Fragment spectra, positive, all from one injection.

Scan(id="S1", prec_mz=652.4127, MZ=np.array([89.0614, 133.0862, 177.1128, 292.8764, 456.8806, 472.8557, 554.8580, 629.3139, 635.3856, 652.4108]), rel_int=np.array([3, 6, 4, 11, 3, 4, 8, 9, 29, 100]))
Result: Likely HO-PEG14-OH, OCCOCCOCCOCCOCCOCCOCCOCCOCCOCCOCCOCCOCCOCCO (C28H58O15, [M+NH4]+). Likely class: Organooxygen compounds. This scan alone may not settle the call. Confidence 0.73. Elutes at 22 s.
Chance of each structure for C28H58O15 [M+NH4]+: HO-PEG14-OH, OCCOCCOCCOCCOCCOCCOCCOCCOCCOCCOCCOCCOCCOCCO: 73%; other: 27%
Annotated peaks: 133.0862 = C6H13O3+; 177.1128 = C8H17O4+; 635.3856 = C28H59O15+ loss of NH3; 652.4108 = precursor

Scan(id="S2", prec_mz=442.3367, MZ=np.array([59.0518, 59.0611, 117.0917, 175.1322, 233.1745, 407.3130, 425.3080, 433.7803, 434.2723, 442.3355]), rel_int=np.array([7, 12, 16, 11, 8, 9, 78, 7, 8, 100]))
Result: By mass alone: 117.0917 C6H13O2+, 59.0611 C2H7N2+. Elutes at 33 s.

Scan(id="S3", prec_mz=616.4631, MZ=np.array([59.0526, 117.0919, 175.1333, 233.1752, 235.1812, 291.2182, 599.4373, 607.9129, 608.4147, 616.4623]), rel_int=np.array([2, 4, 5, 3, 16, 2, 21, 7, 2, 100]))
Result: Tentatively PPG (10), CC(O)COC(C)COC(C)COC(C)COC(C)COC(C)COC(C)COC(C)COC(C)COC(C)CO (C30H62O11, [M+NH4]+). This scan alone may not settle the call. Confidence 0.62. Elutes at 38 s.
Chance of each structure for C30H62O11 [M+NH4]+: PPG (10), CC(O)COC(C)COC(C)COC(C)COC(C)COC(C)COC(C)COC(C)COC(C)COC(C)CO: 62%; CC(O)COC(C)COC(C)COC(C)COC(C)COCC(C)OCC(C)OCC(C)OCC(C)OCC(C)O: 10%; other: 28%
Annotated peaks: 117.0919 = C6H13O2+; 175.1333 = C9H19O3+; 233.1752 = C12H25O4+; 291.2182 = C15H31O5+; 599.4373 = C30H63O11+ loss of NH3; 616.4623 = precursor

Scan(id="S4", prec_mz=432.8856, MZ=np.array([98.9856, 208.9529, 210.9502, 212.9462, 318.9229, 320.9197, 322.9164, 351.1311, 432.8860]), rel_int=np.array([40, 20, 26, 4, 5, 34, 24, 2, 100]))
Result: Reads as inorganic or metal-containing ion. Confidence 0.80. Elutes at 48 s.

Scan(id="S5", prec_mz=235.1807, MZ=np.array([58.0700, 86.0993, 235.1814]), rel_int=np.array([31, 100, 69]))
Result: Ion formula probably C14H23N2O+. This scan alone may not settle the call. Some main peaks are unassigned, so the spectrum may be mixed. Elutes at 44 s.

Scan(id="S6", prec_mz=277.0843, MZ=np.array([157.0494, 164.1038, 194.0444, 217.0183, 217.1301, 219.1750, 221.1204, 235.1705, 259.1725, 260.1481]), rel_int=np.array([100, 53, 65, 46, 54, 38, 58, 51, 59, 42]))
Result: No confident match or formula. Elutes at 26 s.

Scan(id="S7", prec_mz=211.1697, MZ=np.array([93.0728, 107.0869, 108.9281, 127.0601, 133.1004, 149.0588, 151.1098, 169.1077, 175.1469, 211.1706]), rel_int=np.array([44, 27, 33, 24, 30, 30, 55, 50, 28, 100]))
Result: Ion formula probably C13H23O2+. Some main peaks are unassigned, so the spectrum may be mixed. Elutes at 31 s.

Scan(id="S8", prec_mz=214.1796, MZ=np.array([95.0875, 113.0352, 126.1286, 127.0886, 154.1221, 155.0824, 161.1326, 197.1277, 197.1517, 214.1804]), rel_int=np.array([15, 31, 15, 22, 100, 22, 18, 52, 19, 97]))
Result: Ion formula probably C12H24NO2+. The call may need more than this one scan. Elutes at 32 s.

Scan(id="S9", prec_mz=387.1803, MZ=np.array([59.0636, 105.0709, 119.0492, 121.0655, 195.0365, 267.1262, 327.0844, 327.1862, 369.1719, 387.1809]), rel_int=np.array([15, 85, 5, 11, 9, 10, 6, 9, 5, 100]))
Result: Ion formula probably C22H27O6+. Confidence 0.59. Elutes at 30 s.
Chance of each structure for C22H26O6 [M+H]+: Cc1ccc(C2OC3COC(c4ccc(C)cc4)OC3C(C(O)CO)O2)cc1: 40%; other: 60%
Annotated peaks: 105.0709 = C8H9+; 119.0492 = C8H7O+; 121.0655 = C8H9O+; 369.1719 = C22H25O5+ loss of H2O; 387.1809 = precursor

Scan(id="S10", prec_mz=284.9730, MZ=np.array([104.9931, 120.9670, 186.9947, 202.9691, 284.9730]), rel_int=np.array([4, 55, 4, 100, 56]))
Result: Reads as inorganic or metal-containing ion. Confidence 0.80. Elutes at 23 s.

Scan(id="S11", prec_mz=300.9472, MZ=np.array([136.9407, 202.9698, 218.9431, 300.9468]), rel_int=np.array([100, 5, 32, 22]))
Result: Reads as inorganic or metal-containing ion. Confidence 0.80. Elutes at 24 s.

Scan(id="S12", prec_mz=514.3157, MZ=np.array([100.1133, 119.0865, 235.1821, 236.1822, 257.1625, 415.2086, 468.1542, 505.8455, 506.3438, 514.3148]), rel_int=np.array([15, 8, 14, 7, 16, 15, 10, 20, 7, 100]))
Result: By mass alone: 119.0865 C9H11+, 100.1133 C6H14N+. Elutes at 35 s.

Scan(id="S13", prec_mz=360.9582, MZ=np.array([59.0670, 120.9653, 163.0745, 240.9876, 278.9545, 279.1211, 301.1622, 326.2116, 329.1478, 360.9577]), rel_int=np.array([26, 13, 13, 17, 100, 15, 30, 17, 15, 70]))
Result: Reads as inorganic or metal-containing ion. This scan alone may not settle the call. Confidence 0.65. Elutes at 27 s.

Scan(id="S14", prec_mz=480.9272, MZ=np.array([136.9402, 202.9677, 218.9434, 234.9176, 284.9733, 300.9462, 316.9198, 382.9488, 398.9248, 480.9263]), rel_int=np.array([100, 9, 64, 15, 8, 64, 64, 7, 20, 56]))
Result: Reads as inorganic or metal-containing ion. Confidence 0.80. Elutes at 24 s.

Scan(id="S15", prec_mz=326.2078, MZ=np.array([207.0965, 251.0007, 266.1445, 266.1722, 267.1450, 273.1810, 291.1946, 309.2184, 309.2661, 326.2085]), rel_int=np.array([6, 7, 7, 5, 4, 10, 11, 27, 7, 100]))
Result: Not annotated. Elutes at 34 s.

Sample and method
Organism or sample type: Homo sapiens
Study design: Lipidomics of subcutaneous white adipose tissue biopsies from patients carrying different hormone-sensitive lipase (HSL) variants. The design compares wild type, heterozygous and knockout HSL carriers.
Run details: material: white subcutaneous adipose tissue; method: QTOF positive mode
Title: Metabolomics Workbench ST000662 - GNPS - Lipidomics of hormone-sensitive lipase variants
